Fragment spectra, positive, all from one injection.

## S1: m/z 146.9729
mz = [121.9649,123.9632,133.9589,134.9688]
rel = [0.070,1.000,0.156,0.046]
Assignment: Likely inorganic or metal-containing ion. Retention time: 9.7 min.

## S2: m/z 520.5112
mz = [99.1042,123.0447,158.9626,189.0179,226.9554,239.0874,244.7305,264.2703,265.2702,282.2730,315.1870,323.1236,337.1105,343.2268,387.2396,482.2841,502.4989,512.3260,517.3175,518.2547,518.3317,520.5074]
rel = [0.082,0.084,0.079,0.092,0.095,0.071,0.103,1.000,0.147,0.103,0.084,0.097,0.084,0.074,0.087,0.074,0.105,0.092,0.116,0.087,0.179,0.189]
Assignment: Tentative composition C34H66NO2+. Retention time: 9.8 min.

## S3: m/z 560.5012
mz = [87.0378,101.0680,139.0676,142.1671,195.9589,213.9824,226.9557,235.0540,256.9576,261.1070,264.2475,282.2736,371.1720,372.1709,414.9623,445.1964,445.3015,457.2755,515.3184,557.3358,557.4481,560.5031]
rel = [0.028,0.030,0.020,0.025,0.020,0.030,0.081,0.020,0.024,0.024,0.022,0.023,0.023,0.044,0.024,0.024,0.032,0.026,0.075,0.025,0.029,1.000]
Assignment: Tentative composition C36H66NO3+. A better scan would help confirm this. Retention time: 9.8 min.

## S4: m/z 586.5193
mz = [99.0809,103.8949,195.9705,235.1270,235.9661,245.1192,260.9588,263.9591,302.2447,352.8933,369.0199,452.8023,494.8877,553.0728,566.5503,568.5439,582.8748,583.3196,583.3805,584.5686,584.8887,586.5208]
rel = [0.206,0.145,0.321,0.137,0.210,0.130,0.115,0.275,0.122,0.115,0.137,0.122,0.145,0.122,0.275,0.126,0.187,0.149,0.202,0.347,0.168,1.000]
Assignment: Tentative composition C36H69NNaO3+. This ion alone may not settle the call. Some main peaks are unassigned, so the spectrum may be mixed. Retention time: 9.8 min.

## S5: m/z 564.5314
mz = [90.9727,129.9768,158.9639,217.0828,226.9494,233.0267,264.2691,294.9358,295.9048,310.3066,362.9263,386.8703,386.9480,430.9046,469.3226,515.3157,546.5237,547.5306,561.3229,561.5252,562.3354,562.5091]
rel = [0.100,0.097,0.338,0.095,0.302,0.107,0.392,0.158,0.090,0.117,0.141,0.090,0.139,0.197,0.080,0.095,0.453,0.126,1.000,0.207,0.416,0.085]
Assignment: Ion formula C36H70NO3+; adduct and structure open. A better scan would help confirm this. Some main peaks are unassigned, so the spectrum may be mixed. Retention time: 9.8 min.

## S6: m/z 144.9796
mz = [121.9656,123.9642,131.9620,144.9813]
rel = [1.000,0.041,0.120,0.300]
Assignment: Likely inorganic or metal-containing ion. Retention time: 9.8 min.

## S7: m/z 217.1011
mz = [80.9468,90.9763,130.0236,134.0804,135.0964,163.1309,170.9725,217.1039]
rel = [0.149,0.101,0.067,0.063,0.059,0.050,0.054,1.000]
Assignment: Likely inorganic or metal-containing ion. A better scan would help confirm this. Retention time: 9.8 min.

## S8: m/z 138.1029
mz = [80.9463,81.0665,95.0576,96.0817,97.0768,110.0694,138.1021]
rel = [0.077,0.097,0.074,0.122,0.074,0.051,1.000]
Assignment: Tentative composition C7H12N3+. Retention time: 9.9 min.

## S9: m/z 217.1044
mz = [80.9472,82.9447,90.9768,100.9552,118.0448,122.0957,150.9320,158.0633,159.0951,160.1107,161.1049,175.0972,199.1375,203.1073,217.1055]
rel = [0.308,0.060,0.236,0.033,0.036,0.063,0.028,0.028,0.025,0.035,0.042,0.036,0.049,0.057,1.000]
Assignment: Likely inorganic or metal-containing ion. Retention time: 9.9 min.

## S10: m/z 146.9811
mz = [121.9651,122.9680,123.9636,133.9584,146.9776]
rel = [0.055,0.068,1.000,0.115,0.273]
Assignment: Likely inorganic or metal-containing ion. Retention time: 9.9 min.

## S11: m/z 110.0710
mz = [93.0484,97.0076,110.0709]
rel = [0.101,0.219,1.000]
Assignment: Ion formula C5H8N3+; adduct and structure open. A better scan would help confirm this. Retention time: 9.9 min.

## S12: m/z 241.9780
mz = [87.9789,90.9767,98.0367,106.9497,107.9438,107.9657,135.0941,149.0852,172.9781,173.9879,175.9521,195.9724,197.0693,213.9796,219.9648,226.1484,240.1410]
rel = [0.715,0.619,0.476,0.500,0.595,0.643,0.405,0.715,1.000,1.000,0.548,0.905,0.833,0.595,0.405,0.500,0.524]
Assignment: Tentative composition C10H6Cl2NO2+. A better scan would help confirm this. Retention time: 9.9 min.

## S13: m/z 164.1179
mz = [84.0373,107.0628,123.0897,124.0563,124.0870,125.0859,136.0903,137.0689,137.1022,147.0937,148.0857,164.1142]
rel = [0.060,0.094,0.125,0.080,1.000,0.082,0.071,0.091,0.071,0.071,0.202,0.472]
label = ["","","","","C6H10N3+ (C3H4 lost)","","","","","","C8H10N3+ (CH4 lost)",""]
Assignment: Likely formula C9H13N3 ([M+H]+, ion C9H14N3+). A better scan would help confirm this. Retention time: 9.9 min.

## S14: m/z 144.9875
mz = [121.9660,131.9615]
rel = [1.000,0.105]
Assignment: Likely inorganic or metal-containing ion. Retention time: 9.9 min.

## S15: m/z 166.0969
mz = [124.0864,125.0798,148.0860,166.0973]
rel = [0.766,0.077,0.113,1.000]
label = ["C6H10N3+ (C2H2O lost)","","C8H10N3+ (H2O lost)","C8H12N3O+ (precursor)"]
Assignment: Likely formula C8H11N3O ([M+H]+, ion C8H12N3O+). Retention time: 9.9 min.
Chance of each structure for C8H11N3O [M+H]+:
CC(=O)Nc1ccc(C)c(N)n1 (in silico): 8%
CC(=O)Nc1cc(C)cc(N)n1 (in silico): 4%
CC(=O)Nc1nc(N)ccc1C (in silico): 3%
none of these: 85%

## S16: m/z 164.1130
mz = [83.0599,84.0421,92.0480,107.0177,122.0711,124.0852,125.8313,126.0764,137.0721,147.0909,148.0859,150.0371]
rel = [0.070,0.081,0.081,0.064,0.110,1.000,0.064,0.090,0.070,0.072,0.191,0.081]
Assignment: No formula scored well. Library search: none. Retention time: 10.0 min.

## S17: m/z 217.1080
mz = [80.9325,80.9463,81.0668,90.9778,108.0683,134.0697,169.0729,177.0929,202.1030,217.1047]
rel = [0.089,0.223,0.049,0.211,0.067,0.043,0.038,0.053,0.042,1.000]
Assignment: Likely inorganic or metal-containing ion. A better scan would help confirm this. Retention time: 10.0 min.

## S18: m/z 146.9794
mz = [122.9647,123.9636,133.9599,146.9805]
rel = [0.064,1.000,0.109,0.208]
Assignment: Likely inorganic or metal-containing ion. Retention time: 10.0 min.

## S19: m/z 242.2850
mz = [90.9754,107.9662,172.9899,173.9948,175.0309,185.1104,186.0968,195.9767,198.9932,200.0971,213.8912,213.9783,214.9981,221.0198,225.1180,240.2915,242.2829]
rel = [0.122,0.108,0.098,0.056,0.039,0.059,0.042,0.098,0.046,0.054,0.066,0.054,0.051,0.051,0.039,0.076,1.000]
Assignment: Tentative composition C16H36N+. A better scan would help confirm this. Retention time: 10.1 min.

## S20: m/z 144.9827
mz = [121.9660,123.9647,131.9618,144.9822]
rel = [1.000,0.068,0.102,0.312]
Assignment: Likely inorganic or metal-containing ion. Retention time: 10.1 min.

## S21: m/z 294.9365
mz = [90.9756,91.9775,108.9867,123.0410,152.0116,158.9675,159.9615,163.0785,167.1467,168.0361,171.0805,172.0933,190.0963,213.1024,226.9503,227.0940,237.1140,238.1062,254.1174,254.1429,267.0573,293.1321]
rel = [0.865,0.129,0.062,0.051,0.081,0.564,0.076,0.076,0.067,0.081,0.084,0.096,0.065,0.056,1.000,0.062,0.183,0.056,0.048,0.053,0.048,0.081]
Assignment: Reads as salt cluster ion (C4H4O8Na5+). A better scan would help confirm this. Retention time: 10.1 min.

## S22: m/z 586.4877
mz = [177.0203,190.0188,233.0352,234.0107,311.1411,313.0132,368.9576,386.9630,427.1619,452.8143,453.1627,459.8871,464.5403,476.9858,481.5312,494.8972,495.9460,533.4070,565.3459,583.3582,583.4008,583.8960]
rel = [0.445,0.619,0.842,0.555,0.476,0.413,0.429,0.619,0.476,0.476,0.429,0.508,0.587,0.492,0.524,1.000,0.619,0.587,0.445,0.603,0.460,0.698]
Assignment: Tentative composition C36H66NaO4+. The selected precursor is its M+1 isotope peak. Retention time: 10.1 min.

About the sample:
Organism or sample type: Homo sapiens
Instrument: impact
Study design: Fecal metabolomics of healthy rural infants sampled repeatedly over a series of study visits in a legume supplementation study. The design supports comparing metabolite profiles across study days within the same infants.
Clinical group: healthy
Material: feces
Time: day 2
Method: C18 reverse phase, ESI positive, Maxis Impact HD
Extract: ethanol-water (9:1)
Title: Malawi Legume Study
Tags: Stool, metabolomics
